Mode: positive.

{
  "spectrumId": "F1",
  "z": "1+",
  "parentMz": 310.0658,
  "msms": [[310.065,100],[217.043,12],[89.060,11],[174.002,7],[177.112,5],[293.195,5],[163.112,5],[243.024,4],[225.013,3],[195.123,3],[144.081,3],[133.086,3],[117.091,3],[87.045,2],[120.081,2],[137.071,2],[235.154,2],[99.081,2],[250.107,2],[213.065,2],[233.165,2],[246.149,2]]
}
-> Small ions: 144.081 C10H10N+, 137.071 C7H9N2O+, 99.081 C6H11O+, 89.060 C4H9O2+, 87.045 C4H7O2+. Possible markers: 89.060 (polyethylene glycol unit). Observed at 4.1 min.

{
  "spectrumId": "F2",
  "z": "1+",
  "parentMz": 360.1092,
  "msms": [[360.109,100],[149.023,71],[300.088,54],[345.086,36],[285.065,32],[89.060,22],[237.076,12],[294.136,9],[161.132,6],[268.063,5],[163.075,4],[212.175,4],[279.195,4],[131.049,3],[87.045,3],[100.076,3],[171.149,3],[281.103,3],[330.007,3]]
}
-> Mass differences fit C2H4O2 to 300.088. Small ions: 161.132 C12H17+, 89.060 C4H9O2+. Possible markers: 89.060 (polyethylene glycol unit). Tentative formulas, best first: C18H18NO7+ (score 0.24, explains 78%). Observed at 4.3 min.

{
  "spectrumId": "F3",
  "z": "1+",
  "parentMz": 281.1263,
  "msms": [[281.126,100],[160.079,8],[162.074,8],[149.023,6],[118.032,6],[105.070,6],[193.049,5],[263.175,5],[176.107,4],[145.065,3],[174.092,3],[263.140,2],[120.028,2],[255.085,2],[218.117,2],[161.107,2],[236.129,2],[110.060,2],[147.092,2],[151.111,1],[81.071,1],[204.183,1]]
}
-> Small ions: 161.107 C10H13N2+, 147.092 C9H11N2+, 105.070 C8H9+, 81.071 C6H9+. Observed at 4.1 min.

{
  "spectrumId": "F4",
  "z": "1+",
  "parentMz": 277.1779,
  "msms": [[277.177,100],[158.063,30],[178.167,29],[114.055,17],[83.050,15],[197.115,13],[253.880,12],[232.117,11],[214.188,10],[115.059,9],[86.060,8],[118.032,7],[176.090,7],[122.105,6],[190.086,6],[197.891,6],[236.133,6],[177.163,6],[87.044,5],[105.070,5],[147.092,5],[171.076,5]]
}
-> Best ion formula, uncertain: C15H26NaO3+. Observed at 4.2 min.

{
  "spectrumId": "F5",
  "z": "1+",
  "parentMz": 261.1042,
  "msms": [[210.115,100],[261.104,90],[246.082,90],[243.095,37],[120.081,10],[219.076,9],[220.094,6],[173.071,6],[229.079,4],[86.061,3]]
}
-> Mass differences fit H2O to 243.095. Tentative formulas, best first: C14H17N2OS+ (score 0.69, explains 73%). If right, neutral C14H16N2OS, [M+H]+. Assuming C14H17N2OS+: assigned ions: 243.095 C14H15N2S+, 173.071 C10H9N2O+, 120.081 C8H10N+. Observed at 4.1 min.

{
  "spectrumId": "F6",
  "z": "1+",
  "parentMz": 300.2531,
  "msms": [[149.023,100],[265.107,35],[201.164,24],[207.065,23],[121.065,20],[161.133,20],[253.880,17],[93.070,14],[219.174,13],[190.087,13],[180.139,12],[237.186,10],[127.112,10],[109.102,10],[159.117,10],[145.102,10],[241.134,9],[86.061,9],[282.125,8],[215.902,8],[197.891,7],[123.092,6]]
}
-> Best ion formula, uncertain: C17H34NO3+. Observed at 4.2 min.

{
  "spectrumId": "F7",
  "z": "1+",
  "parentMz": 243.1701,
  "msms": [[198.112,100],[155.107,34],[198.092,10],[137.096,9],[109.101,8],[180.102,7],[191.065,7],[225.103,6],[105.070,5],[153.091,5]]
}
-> Best ion formula, uncertain: C12H23N2O3+. Observed at 4.0 min.
Assigned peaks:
  198.112: C10H16NO3+ (loss of C2H7N)
  180.102: C10H14NO2+ (loss of C2H9NO)
  155.107: C9H15O2+ (loss of C3H8N2O)
  153.091: C9H13O2+ (loss of C3H10N2O)
  137.096: C9H13O+
  109.101: C8H13+
  105.070: C8H9+

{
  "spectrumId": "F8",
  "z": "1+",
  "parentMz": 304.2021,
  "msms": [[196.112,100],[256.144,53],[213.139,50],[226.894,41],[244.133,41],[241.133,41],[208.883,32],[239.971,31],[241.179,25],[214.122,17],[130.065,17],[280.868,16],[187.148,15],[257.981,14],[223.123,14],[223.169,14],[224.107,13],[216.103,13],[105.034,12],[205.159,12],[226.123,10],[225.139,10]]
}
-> Mass differences fit C3H9NO2 to 213.139. Small ions: 130.065 C9H8N+. Possible markers: 130.065 (indole methylene). Tentative formulas, best first: C17H26N3O2+ (score 0.21, explains 71%). Observed at 4.1 min.

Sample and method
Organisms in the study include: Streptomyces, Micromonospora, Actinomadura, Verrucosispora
Mass spectrometer: Q Exactive
Study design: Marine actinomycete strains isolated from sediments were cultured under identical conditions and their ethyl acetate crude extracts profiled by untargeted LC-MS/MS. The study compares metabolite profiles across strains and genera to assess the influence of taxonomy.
This injection: time: 7 days; extract: ethyl acetate; material: bacterial culture crude extract; strain: PTE-023; method: Q Exactive, C18, positive mode; medium: medium A1
Title: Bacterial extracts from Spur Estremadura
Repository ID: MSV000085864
